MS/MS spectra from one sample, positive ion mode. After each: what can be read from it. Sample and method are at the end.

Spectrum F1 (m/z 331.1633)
{93.0632, 4} {103.0497, 9}(C3H7N2O2+) {107.0471, 8} {120.0767, 100} {121.0780, 11} {131.0433, 5}(C4H7N2O3+) {149.0571, 9} {166.0823, 48} {167.0944, 4} {178.0162, 6}
{254.1140, 5}
Annotation: Ion formula C18H23N2O4+; adduct and structure open. A better scan would help confirm this. Estimated probability 0.92. Eluted at 60 s.
Chance of each structure for C9H11NO2 [2M+H]+: Phenylalanine, NC(Cc1ccccc1)C(=O)O 0.30 | not listed 0.70

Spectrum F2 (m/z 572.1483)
{81.0288, 11} {86.0557, 8} {112.0444, 8} {114.9118, 8} {126.0658, 22}(C5H8N3O+) {127.0445, 8} {129.0994, 13} {135.0256, 27} {136.0561, 8} {152.0529, 100}
{153.0584, 13} {161.0574, 7} {173.0854, 10} {186.1323, 8} {188.0743, 8} {191.0846, 8}(C15H11+) {197.0987, 8} {215.0478, 8} {216.0830, 8} {216.9558, 9}
{227.0943, 8} {229.0818, 8} {232.0883, 10} {244.1343, 8} {251.7678, 8} {278.1110, 8} {280.1270, 10} {311.1447, 7} {321.1472, 7} {365.1286, 7}
{373.1662, 9} {381.1713, 8} {382.6942, 8} {412.2826, 9} {469.2451, 7} {556.2820, 10}
Annotation: Ion formula probably C20H27N7O11P+. Estimated probability 0.58. Eluted at 162 s.
Chance of each structure for C20H26N7O11P [M+H]+: Cc1cn(C2CC(OP(=O)(O)OCC3OC(n4cnc5c(=O)[nH]c(N)nc54)CC3O)C(CO)O2)c(=O)[nH]c1=O 0.23 | Cc1cn(C2CC(CO)C(OP(=O)(O)OCC3OC(n4cnc5c(=O)[nH]c(N)nc54)CC3O)O2)c(=O)[nH]c1=O 0.08 | Cc1cn(C2CC(O)C(COP(=O)(O)OC3CC(n4cnc5c(=O)[nH]c(N)nc54)OC3CO)O2)c(=O)[nH]c1=O 0.05 | not listed 0.64

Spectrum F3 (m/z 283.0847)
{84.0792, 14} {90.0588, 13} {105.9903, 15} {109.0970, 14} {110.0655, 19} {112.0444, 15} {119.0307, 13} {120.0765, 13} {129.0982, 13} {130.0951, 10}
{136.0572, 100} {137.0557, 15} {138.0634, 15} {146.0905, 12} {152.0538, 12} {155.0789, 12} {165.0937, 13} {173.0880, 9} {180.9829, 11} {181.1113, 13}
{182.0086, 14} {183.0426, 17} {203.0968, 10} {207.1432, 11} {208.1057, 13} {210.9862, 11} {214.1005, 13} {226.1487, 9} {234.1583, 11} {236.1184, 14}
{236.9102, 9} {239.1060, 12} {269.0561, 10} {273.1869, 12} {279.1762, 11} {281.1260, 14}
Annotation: Low-mass fragments fit 84.0792 C5H10N+. Formula: undetermined. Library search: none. Eluted at 163 s.

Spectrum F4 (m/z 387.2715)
{102.0834, 12} {103.0438, 6} {111.0916, 7}(C6H11N2+) {120.0769, 6} {123.0401, 6} {123.1129, 7} {148.0388, 7}(C8H6NO2+) {174.1205, 7} {175.0503, 6} {178.1182, 21}
{179.1349, 7} {184.0854, 7} {184.1475, 6} {185.1551, 6} {187.1050, 6} {190.9725, 7} {196.1254, 7} {202.1063, 16} {205.0463, 6} {205.0962, 6}(C11H13N2O2+)
{205.1286, 100}(C10H18N2NaO+) {206.1294, 6} {207.1295, 6} {213.0999, 6}(C11H14N2NaO+) {213.1521, 7} {227.1579, 7} {232.1163, 7} {258.0878, 6} {278.1582, 7} {287.0707, 6}
{311.1526, 8} {315.1100, 7} {317.0715, 6} {324.2227, 6} {369.0335, 6} {369.1863, 8}
Annotation: Ion formula C20H36N4NaO2+; adduct and structure open. A better scan would help confirm this. Estimated probability 0.96. Eluted at 241 s.

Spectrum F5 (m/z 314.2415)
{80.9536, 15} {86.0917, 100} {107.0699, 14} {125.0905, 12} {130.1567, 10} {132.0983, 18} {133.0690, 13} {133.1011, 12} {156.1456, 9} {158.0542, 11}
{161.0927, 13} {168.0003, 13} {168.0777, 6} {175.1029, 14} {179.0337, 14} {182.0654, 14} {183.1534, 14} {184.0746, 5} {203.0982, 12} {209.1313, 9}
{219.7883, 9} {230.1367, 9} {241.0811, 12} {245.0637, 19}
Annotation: Low-mass fragments fit 107.0699 C4H11O3+. Formula: undetermined. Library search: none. Eluted at 242 s.

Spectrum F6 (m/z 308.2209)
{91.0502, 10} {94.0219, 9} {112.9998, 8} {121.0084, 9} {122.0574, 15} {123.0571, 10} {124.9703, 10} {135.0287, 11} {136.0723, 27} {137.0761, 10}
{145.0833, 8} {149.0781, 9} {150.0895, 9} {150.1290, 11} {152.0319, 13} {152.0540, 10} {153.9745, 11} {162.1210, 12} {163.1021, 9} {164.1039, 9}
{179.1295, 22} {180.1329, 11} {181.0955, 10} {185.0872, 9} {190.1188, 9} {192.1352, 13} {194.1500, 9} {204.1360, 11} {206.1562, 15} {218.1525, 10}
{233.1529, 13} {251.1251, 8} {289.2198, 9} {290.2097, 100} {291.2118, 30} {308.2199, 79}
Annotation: Ion formula probably C18H30NO3+. Eluted at 275 s.

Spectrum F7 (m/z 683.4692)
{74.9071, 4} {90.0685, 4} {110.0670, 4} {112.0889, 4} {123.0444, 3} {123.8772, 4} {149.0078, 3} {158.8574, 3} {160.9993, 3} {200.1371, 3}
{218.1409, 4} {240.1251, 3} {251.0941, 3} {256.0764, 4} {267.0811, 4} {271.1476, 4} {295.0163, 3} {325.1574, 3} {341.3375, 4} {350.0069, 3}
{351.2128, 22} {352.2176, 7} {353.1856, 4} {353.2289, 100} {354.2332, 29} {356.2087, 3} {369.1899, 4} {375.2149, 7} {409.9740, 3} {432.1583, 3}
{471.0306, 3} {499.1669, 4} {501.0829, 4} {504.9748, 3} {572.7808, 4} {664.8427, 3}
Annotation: Ion formula probably C36H68NaO10+. Estimated probability 0.52. Eluted at 296 s.

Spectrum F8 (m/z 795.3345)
{105.0614, 8} {147.8357, 7} {157.0735, 6} {184.1138, 9} {225.0980, 10}(C8H17O7+) {225.1399, 6} {231.0997, 6} {234.1224, 7} {254.2633, 6} {273.0627, 7}
{295.1120, 7} {297.1508, 6}(C12H25O8+) {299.1416, 7} {319.2272, 6}(C20H31O3+) {357.1925, 7}(C18H29O7+) {401.0872, 7}(C20H17O9+) {401.8281, 9} {405.2143, 6}(C28H30NaO+) {407.2497, 7} {409.1608, 100}
{410.1654, 31} {413.2812, 6} {436.9529, 7} {469.1903, 6} {530.6808, 7} {536.1442, 9} {570.7892, 7} {571.1075, 6} {589.7657, 7} {616.6953, 7}
{633.0634, 7} {640.7189, 6} {659.2013, 7} {666.4789, 6} {672.1360, 8} {687.9779, 6}
Annotation: Ion formula probably C44H52NaO12+. Another ion of the same compound would help confirm this. Estimated probability 0.71. Eluted at 336 s.

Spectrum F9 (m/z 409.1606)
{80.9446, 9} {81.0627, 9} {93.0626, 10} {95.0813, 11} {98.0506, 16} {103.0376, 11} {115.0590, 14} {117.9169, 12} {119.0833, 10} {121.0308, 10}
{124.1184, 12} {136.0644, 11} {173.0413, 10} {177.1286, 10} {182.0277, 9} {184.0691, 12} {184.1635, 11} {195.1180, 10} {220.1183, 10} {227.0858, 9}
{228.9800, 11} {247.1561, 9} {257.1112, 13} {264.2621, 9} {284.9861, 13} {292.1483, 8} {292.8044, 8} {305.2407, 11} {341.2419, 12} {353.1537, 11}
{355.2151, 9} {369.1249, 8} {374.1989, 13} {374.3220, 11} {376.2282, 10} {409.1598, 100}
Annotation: Ion formula probably C22H26NaO6+. A better scan would help confirm this. Much of the strong signal is not assigned to this ion. Eluted at 340 s.

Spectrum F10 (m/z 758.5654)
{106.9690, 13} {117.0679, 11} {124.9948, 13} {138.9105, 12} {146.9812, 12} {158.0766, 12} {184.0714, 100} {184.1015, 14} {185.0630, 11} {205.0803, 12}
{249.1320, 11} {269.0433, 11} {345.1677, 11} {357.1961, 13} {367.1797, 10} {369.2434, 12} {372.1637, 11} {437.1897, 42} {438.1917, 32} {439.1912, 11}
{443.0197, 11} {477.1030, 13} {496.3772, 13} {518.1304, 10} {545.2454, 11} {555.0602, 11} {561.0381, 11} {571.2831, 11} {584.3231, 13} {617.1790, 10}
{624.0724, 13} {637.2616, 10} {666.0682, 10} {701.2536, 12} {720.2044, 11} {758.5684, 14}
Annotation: Ion formula probably C42H81NO8P+. Eluted at 374 s.

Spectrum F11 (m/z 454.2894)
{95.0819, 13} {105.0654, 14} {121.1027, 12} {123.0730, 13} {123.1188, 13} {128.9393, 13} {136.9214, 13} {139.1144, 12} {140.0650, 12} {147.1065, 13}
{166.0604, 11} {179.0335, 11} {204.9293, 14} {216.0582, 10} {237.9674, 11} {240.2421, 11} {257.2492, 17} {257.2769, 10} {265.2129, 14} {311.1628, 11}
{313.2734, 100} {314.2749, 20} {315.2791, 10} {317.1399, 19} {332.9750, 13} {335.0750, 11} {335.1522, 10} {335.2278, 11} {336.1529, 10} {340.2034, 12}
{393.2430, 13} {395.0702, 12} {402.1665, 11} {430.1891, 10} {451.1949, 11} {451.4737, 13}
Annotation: Ion formula C21H45NO7P+; adduct and structure open. A better scan would help confirm this. Eluted at 393 s.

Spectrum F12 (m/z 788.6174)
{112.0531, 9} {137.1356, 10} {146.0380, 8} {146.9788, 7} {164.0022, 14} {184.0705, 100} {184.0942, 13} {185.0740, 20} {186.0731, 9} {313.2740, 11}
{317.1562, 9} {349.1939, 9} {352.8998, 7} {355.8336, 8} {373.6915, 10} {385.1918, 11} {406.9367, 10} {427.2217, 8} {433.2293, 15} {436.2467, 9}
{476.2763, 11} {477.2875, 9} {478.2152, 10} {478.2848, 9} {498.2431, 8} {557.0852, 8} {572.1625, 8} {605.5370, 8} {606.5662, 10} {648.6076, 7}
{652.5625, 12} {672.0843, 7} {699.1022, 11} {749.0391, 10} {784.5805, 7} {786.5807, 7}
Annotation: Ion formula probably C44H87NO8P+. Eluted at 396 s.

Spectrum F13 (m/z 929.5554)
{54.0069, 9} {86.0890, 12} {104.1036, 19} {145.9945, 15} {177.1074, 13} {182.0114, 12} {184.0661, 10} {263.2802, 16} {329.1623, 12} {337.2625, 10}
{338.2807, 11} {339.2856, 11} {345.0415, 11} {370.1792, 11} {384.7465, 12} {415.2224, 18} {415.2508, 10} {433.2243, 28} {434.2262, 9} {434.3464, 12}(C23H48NO6+)
{436.2999, 10} {454.2964, 21} {455.3037, 10} {476.2703, 100} {477.0674, 11} {477.2785, 49} {478.2725, 18} {480.2684, 10} {499.2637, 16} {518.3247, 20}
{521.3108, 11} {547.2237, 12} {568.2548, 12} {572.7560, 12} {779.0209, 10} {781.6086, 12}
Annotation: Ion formula probably C42H88N2NaO14P2+. Another ion of the same compound would help confirm this. Estimated probability 0.77. Eluted at 403 s.

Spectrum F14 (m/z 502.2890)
{95.0813, 17} {104.1052, 14}(C5H14NO+) {105.0655, 13} {120.9637, 14} {136.0552, 12} {141.0013, 15} {185.1360, 14} {194.9966, 30} {196.0049, 12} {200.0584, 14}
{224.1061, 12}(C15H14NO+) {225.0057, 17} {231.1329, 14} {258.1164, 18} {288.1933, 16} {313.2661, 24} {317.2130, 12} {321.2192, 13} {322.2072, 14} {339.2883, 56}
{340.2910, 20} {341.2934, 12} {342.2931, 15} {358.6968, 14} {379.2812, 13}(C21H40NaO4+) {383.7808, 13} {396.3082, 17} {441.2255, 20} {445.2674, 28} {446.3356, 15}
{459.2466, 100}(C21H41NaO7P+) {460.2516, 58} {460.3065, 22} {461.2525, 19} {475.2023, 13} {486.4052, 13}
Annotation: Likely the lipid LPE 18:1 (C23H46NO7P, [M+Na]+). Estimated probability 0.75. Eluted at 412 s.

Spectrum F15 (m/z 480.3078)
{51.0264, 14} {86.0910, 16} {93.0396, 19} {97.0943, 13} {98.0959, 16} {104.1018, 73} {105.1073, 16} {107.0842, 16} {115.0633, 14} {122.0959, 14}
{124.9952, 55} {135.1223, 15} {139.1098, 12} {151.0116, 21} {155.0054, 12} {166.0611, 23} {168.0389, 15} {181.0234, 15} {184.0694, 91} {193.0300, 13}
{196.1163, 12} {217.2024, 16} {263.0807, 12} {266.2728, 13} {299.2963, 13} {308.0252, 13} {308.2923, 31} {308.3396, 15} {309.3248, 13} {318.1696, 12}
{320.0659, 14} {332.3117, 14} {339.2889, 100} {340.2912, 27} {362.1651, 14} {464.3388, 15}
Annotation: Ion formula C23H47NO7P+; adduct and structure open. Eluted at 415 s.

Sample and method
Study organism: Homo sapiens
Instrument: maXis
Preparation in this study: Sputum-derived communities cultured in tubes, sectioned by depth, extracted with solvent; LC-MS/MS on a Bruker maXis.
Material: sputum culture section
Data set: 3D WinCF Tubes
Tags: cystic fibrosis
Repository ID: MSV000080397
